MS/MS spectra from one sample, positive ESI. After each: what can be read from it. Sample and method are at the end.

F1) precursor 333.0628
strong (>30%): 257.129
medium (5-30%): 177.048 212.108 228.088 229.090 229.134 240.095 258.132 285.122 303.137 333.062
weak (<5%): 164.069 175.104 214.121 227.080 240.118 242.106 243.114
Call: Composition C12H14N4NaO4S+; not identified further. Another ion of the same compound would help confirm this. Much of the strong signal is not assigned to this ion. RT = 233 s

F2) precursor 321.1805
strong (>30%): 108.080 [C7H10N+] 136.076 [C8H10NO+ (C9H15NO3 lost)] 150.090 [C9H12NO+ (C8H13NO3 lost)] 168.102 [C9H14NO2+ (C8H11NO2 lost)]
medium (5-30%): 83.087 [C6H11+] 126.092 [C7H12NO+ (C10H13NO3 lost)] 134.095 147.119 148.075 [C9H10NO+ (C8H15NO3 lost)] 151.093 169.109 178.086 [C10H12NO2+ (C7H13NO2 lost)] 196.094 207.031 209.082 233.168 285.163
weak (<5%): 179.087
Call: Ion C17H25N2O4+, likely [M+H]+ of C17H24N2O4; structure open. Confidence 0.89. RT = 238 s

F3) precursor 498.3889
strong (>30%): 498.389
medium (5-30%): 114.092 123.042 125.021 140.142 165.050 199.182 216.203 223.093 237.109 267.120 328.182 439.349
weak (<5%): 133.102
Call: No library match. No confident formula. Fragments with one fitting formula: 140.142 C9H18N+, 133.102 C10H13+, 114.092 C6H12NO+. RT = 247 s

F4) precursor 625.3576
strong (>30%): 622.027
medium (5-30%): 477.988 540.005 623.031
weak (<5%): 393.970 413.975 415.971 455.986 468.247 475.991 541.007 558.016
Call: Best ion formula, uncertain: C34H49N4O7+. A better scan would help confirm this. Much of the strong signal is not assigned to this ion. RT = 255 s

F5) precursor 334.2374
strong (>30%): 334.237 [precursor]
medium (5-30%): 272.200 [C18H26NO+ (C2H6O2 lost)]
weak (<5%): 97.066 [C6H9O+] 98.978 109.065 [C7H9O+] 118.067 162.092 [C10H12NO+ (C10H20O2 lost)] 173.099 190.123 [C12H16NO+ (C8H16O2 lost)] 271.074
Call: Composition C20H32NO3+; not identified further. Confidence 0.98. RT = 257 s.
Possible structures (probability): Gestronol, CC(=O)C1(O)CCC2C3CCC4=CC(=O)CCC4C3CCC21C as [M+NH4]+ (28%); COCOC(Cc1cc(C2CC2)ccn1)(C(C)=O)C(C)CC(C)C as [M+H]+ (5%); none of these (67%)

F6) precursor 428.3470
strong (>30%): 298.238 [C17H32NO3+ (C6H14N2O lost)] 411.322 [C23H43N2O4+ (NH3 lost)] 428.345 [precursor]
medium (5-30%): 114.090 118.089 126.090 [C7H12NO+] 143.117 [C7H15N2O+] 144.102 [C7H14NO2+] 145.103 159.092 [C10H11N2+] 171.150 [C9H19N2O+] 237.110 242.172 280.229 [C17H30NO2+ (C6H16N2O2 lost)] 299.241 356.245 410.339 [C23H44N3O3+ (H2O lost)] 412.325
Call: Best ion formula, uncertain: C23H46N3O4+. Confidence 0.82. RT = 258 s.
Possible structures for C23H45N3O4 [M+H]+ (probability): CC(=O)NCCCCNCCCNC(=O)CCCCCCCCCCCCC(=O)O (in silico) (18%); none of these (82%)

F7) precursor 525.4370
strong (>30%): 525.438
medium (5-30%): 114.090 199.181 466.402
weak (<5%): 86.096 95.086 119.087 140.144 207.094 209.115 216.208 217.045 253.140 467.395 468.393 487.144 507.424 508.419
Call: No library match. Formula candidates: C29H57N4O4+ (score 0.29, explains 79%). Losses from the precursor: H2O to 507.424. Fragments with one fitting formula: 140.144 C9H18N+, 119.087 C9H11+, 95.086 C7H11+, 86.096 C5H12N+. RT = 263 s

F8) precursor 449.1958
strong (>30%): 133.064 [C9H9O+]
medium (5-30%): 105.070 [C8H9+] 107.049 [C7H7O+] 134.067 136.063 145.064 [C10H9O+] 159.080 [C11H11O+] 171.081 [C12H11O+] 175.075 [C11H11O2+] 187.075 [C12H11O2+] 239.105 265.119 275.107 [C19H15O2+ (C8H14O4 lost)] 293.118 [C19H17O3+ (C8H12O3 lost)] 319.130
weak (<5%): 146.072 251.105 413.168
Call: Ion C27H29O6+, likely [M+H]+ of C27H28O6; structure open. Confidence 0.85. RT = 263 s

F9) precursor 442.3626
strong (>30%): 298.237 [C17H32NO3+ (C7H16N2O lost)] 425.334 442.361 [precursor]
medium (5-30%): 123.041 128.108 [C7H14NO+] 137.058 149.057 [C4H9N2O4+] 157.134 [C8H17N2O+] 202.191 [C10H24N3O+] 253.089 273.099 280.225 [C12H30N3O4+ (C12H18 lost)] 284.224 [C16H30NO3+ (C8H18N2O lost)] 299.239 424.350 426.342
weak (<5%): 132.092 185.166 [C10H21N2O+]
Call: Ion C24H48N3O4+, likely [M+H]+ of C24H47N3O4; structure open. Likely class: Fatty Acyls. Confidence 0.84. RT = 267 s

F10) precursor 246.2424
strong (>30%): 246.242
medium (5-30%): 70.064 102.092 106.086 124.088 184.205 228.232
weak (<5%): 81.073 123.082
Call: Composition C14H32NO2+; not identified further. A better scan would help confirm this. RT = 272 s

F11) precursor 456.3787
strong (>30%): 298.237 [C17H32NO3+ (C8H18N2O lost)] 439.357 456.378 [precursor]
medium (5-30%): 123.044 142.123 [C8H16NO+] 163.075 [C10H11O2+] 177.088 [C6H13N2O4+] 181.083 199.180 [C11H23N2O+] 209.083 216.207 [C11H26N3O+] 221.114 249.109 267.118 280.224 [C12H30N3O4+ (C13H20 lost)] 295.164 299.244 440.353
Call: Ion C25H50N3O4+, likely [M+H]+ of C25H49N3O4; structure open. Likely class: Fatty Acyls. Confidence 0.81. RT = 278 s

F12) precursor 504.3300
strong (>30%): 504.330
medium (5-30%): 123.042 386.269 404.280
weak (<5%): 123.081 [C8H11O+] 153.050 177.085 181.086 197.050 197.082 305.134 [C15H22NaO5+ (C12H25NO lost)] 319.105 368.257 369.261 501.307 502.326
Call: Best ion formula, uncertain: C27H47NNaO6+. Confidence 0.76. RT = 289 s

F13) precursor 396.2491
strong (>30%): 224.236 [C15H30N+ (C3H9O6P lost)]
medium (5-30%): 225.238 242.246 322.213 [C15H33NO4P+ (C3H6O2 lost)]
weak (<5%): 84.082 95.089 98.985 121.102 125.018 131.003 155.010 [C3H8O5P+] 193.087 209.076 226.240 237.107 243.248 378.233 396.248 [precursor]
Call: Ion C18H39NO6P+, likely [M+H]+ of C18H38NO6P; structure open. Confidence 0.79. RT = 339 s

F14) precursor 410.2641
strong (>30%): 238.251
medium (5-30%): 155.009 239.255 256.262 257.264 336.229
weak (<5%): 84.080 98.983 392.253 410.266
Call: Best ion formula, uncertain: C19H41NO6P+. A better scan would help confirm this. RT = 357 s

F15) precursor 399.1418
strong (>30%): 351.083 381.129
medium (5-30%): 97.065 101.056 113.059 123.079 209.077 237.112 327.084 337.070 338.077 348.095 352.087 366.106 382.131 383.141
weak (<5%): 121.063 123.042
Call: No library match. No confident formula. Losses from the precursor: H2O to 381.129. RT = 363 s

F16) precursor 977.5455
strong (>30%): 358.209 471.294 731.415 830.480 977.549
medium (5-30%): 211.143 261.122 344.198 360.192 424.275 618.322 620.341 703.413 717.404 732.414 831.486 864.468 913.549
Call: Best ion formula, uncertain: C51H77N8O9S+. A better scan would help confirm this. Confidence 0.73. RT = 373 s.
Possible structures for C51H76N8O9S [M+H]+ (probability): CCC(C)C1N=C(O)C(Cc2ccccc2)N=C(O)C(CC(C)C)N=C(O)C2CCCN2C(=O)C(Cc2ccccc2)N=C(O)C(C(C)C)N=C(O)C(CC(C)C)N=C(O)C(CC[S+](C)[O-])N=C1O (24%); Cyclolinopeptide E, CCC(C)C1NC(=O)C(Cc2ccccc2)NC(=O)C(C(C)CC)NC(=O)C2CCCN2C(=O)C(Cc2ccccc2)NC(=O)C(C(C)C)NC(=O)C(C(C)CC)NC(=O)C(CC[S+](C)[O-])NC1=O (12%); none of these (64%)

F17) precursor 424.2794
strong (>30%): 252.267 [C17H34N+ (C3H9O6P lost)]
medium (5-30%): 155.009 [C3H8O5P+] 253.270 270.277 350.245 [C17H37NO4P+ (C3H6O2 lost)]
weak (<5%): 84.080 98.984 271.280 406.271 [C20H41NO5P+ (H2O lost)] 424.277
Call: Ion C20H43NO6P+, likely [M+H]+ of C20H42NO6P; structure open. Likely class: Glycerophospholipids. Confidence 0.90. RT = 374 s

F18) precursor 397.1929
strong (>30%): 397.197 [precursor]
medium (5-30%): 107.049 [C7H7O+] 123.041 123.081 [C8H11O+] 137.056 137.096 [C9H13O+] 139.004 157.019 207.096 209.076
weak (<5%): 105.068 115.073 115.959 135.117 [C10H15+] 179.105 [C9H16NaO2+] 185.129 235.131 379.305
Call: Best ion formula, uncertain: C17H30N2NaO7+. A better scan would help confirm this. Confidence 0.71. RT = 379 s.
Possible structures for C17H30N2O7 [M+Na]+ (probability): trospectomycin, CCCCC1CC(=O)C2(O)OC3C(NC)C(O)C(NC)C(O)C3OC2O1 (33%); none of these (67%)

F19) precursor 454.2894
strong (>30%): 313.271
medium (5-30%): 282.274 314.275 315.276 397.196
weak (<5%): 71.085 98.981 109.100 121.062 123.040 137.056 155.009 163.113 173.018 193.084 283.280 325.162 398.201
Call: Composition C21H45NO7P+; not identified further. A better scan would help confirm this. RT = 384 s

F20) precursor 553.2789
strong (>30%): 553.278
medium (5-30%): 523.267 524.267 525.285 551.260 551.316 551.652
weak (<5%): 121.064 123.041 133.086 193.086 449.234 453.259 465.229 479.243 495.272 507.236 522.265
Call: Best ion formula, uncertain: C30H42NaO8+. A better scan would help confirm this. RT = 408 s

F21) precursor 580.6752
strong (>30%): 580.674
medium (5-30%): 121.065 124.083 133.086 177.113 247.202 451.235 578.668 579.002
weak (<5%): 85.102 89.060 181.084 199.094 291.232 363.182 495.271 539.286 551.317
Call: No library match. No confident formula. Fragments with one fitting formula: 89.060 C4H9O2+, 85.102 C6H13+. Possible markers: 89.060 (polyethylene glycol unit). RT = 410 s

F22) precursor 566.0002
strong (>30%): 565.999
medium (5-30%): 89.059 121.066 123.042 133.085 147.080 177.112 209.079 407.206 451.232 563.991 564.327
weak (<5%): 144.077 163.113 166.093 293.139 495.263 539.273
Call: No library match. No confident formula. Fragments with one fitting formula: 89.059 C4H9O2+. Possible markers: 89.059 (polyethylene glycol unit). RT = 410 s

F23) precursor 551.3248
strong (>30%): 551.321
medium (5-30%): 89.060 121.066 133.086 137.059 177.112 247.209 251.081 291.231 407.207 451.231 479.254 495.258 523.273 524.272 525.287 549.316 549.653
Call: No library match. No confident formula. Fragments with one fitting formula: 89.060 C4H9O2+. Possible markers: 89.060 (polyethylene glycol unit). RT = 410 s

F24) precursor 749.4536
strong (>30%): 749.449 [precursor]
weak (<5%): 87.045 [C4H7O2+] 89.060 [C4H9O2+] 121.065 124.078 131.071 [C6H11O3+] 133.087 [C6H13O3+] 144.076 165.090 [C10H13O2+] 177.113 [C8H17O4+] 221.139 [C10H21O5+] 247.208 [C17H27O+] 291.234 [C19H31O2+] 407.204 451.229 705.428 [C32H65O16+ (C2H4O lost)] 705.932 746.425
Call: Best ion formula, uncertain: C34H69O17+. A better scan would help confirm this. Confidence 0.70. RT = 411 s.
Possible structures for C34H70O18 [M+H-H2O]+ (probability): HO-PEG17-OH, OCCOCCOCCOCCOCCOCCOCCOCCOCCOCCOCCOCCOCCOCCOCCOCCOCCO (30%); none of these (70%)

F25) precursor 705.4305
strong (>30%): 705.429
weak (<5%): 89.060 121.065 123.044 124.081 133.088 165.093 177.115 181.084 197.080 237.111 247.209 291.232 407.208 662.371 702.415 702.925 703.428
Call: Best ion formula, uncertain: C32H65O16+. A better scan would help confirm this. RT = 413 s

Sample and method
Source: Ceratotherium simum simum
Acquired on: maXis
Preparation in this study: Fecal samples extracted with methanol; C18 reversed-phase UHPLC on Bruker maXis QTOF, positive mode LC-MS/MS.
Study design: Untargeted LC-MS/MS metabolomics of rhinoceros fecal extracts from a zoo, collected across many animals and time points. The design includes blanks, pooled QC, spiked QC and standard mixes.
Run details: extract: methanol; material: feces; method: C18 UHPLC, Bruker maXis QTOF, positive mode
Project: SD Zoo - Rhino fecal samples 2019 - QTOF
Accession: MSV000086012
